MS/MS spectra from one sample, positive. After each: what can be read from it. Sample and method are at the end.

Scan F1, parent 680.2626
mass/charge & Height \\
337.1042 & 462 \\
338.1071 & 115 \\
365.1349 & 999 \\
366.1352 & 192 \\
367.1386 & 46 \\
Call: Formula candidates: C35H42N3O9S+ 0.10. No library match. Elutes at 115 s.

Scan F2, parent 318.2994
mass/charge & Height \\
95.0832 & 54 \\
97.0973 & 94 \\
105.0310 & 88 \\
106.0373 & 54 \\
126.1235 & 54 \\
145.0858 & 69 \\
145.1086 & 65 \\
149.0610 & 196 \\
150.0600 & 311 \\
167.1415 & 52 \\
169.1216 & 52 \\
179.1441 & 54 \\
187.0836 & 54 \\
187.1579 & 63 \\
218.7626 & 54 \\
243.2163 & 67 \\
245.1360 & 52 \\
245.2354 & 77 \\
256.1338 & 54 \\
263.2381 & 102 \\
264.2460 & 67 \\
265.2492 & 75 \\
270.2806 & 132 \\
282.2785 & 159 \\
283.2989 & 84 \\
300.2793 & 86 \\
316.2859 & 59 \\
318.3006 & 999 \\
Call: Ion formula probably C18H40NO3+. Elutes at 312 s.

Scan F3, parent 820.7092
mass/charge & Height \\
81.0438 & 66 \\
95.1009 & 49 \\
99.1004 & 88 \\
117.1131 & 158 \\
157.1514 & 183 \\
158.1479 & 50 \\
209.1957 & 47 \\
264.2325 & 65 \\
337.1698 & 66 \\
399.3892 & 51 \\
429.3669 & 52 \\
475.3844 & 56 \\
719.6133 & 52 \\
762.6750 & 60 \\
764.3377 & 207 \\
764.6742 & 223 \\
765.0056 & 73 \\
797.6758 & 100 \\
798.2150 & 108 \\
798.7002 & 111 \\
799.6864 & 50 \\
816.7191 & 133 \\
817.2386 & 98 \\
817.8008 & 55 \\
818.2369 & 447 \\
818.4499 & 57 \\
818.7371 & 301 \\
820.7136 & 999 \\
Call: By mass alone: 117.1131 C4H13N4+, 81.0438 C4H5N2+. No formula scored well. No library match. Elutes at 578 s.

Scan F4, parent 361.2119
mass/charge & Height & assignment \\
81.0439 & 71 & C4H5N2+ \\
81.0674 & 46 &  \\
93.0684 & 73 &  \\
105.0326 & 284 & C7H5O+ \\
106.0295 & 69 &  \\
120.0840 & 46 &  \\
126.0906 & 119 & C7H12NO+ \\
133.0902 & 48 &  \\
134.0978 & 56 &  \\
147.1008 & 46 & C7H15O3+ \\
163.0745 & 999 & C10H11O2+ (loss of C10H18N2O2) \\
164.0779 & 145 &  \\
165.0954 & 48 &  \\
166.0862 & 77 & C9H12NO2+ (loss of C11H17NO2) \\
176.1075 & 127 &  \\
202.0906 & 54 &  \\
207.0793 & 46 &  \\
210.0983 & 49 &  \\
216.1773 & 48 &  \\
216.8999 & 46 &  \\
236.1291 & 783 &  \\
291.1426 & 63 &  \\
304.1326 & 51 &  \\
327.1383 & 63 &  \\
330.6580 & 53 &  \\
343.2189 & 48 &  \\
359.1064 & 48 &  \\
361.2148 & 298 & precursor \\
Call: C20H29N2O4+; most likely C20H28N2O4 as [M+H]+. No structure assigned. Elutes at 221 s.

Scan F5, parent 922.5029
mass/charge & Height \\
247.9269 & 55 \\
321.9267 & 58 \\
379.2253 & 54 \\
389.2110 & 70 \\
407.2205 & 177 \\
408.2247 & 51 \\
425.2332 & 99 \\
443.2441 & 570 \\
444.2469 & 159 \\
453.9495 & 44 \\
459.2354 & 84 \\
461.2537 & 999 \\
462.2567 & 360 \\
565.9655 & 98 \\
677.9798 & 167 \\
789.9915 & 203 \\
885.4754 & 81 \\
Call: Ion formula probably C52H73O14+. The selected precursor is its M+1 isotope peak. Elutes at 245 s.

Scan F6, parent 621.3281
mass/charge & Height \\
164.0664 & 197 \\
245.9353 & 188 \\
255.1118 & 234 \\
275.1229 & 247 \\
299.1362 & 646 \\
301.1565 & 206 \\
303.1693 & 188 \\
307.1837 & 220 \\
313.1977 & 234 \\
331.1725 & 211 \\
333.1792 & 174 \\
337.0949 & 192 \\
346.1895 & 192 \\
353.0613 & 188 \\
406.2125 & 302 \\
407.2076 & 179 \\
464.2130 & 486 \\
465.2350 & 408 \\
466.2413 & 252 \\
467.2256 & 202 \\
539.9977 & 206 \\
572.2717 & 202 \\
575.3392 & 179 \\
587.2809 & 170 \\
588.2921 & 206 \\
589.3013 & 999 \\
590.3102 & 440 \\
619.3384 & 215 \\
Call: Losses from the precursor: CH4O to 589.3013. No formula scored well. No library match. Elutes at 259 s.

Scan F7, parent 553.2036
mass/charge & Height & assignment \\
120.0808 & 44 &  \\
163.0773 & 62 &  \\
202.0555 & 46 &  \\
207.1027 & 44 &  \\
239.0884 & 102 & C10H16NaO5+ \\
261.1009 & 53 &  \\
267.1259 & 65 &  \\
267.1674 & 50 &  \\
278.7102 & 49 &  \\
285.0219 & 50 & C11H9O9+ \\
325.0996 & 66 &  \\
337.1045 & 999 &  \\
338.1060 & 390 &  \\
343.0819 & 56 &  \\
347.1244 & 87 & C20H20NaO4+ \\
365.1341 & 49 & C20H22NaO5+ (loss of C8H12O5) \\
367.1037 & 43 &  \\
371.2235 & 65 &  \\
419.1831 & 60 & C26H27O5+ (loss of C2H7NaO5) \\
424.0686 & 53 &  \\
466.2070 & 44 &  \\
495.4565 & 54 &  \\
507.2952 & 56 &  \\
525.0736 & 43 &  \\
532.3566 & 57 &  \\
538.2469 & 44 &  \\
550.3069 & 62 &  \\
551.2569 & 53 &  \\
Call: Ion formula probably C28H34NaO10+. Elutes at 155 s.

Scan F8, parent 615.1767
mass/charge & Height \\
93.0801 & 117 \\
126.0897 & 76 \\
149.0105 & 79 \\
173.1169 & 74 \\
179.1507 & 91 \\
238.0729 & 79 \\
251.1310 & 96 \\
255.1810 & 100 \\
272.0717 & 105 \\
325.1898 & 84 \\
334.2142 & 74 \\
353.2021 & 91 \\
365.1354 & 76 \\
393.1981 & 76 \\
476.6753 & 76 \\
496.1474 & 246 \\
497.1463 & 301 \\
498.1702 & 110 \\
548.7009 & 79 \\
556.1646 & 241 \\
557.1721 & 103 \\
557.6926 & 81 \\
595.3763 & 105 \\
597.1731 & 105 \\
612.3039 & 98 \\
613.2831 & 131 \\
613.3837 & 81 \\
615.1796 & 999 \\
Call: By mass alone: 173.1169 C9H17O3+. No formula scored well. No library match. Elutes at 271 s.

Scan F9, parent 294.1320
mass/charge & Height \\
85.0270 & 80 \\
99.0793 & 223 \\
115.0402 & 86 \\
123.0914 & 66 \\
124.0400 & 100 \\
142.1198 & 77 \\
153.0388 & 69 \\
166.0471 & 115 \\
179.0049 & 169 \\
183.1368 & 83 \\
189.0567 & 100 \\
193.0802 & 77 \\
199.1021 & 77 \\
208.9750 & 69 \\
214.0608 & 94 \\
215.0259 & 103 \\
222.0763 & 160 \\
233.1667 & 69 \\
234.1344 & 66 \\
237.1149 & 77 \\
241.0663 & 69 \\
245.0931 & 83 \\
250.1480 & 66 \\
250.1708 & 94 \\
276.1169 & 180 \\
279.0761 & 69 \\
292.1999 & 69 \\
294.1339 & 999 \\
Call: Ion formula probably C15H20NO5+. A better scan would help confirm this. Elutes at 145 s.

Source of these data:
Source: Homo sapiens
Acquired on: maXis
Material: feces
Study: Danone fermentation study
MassIVE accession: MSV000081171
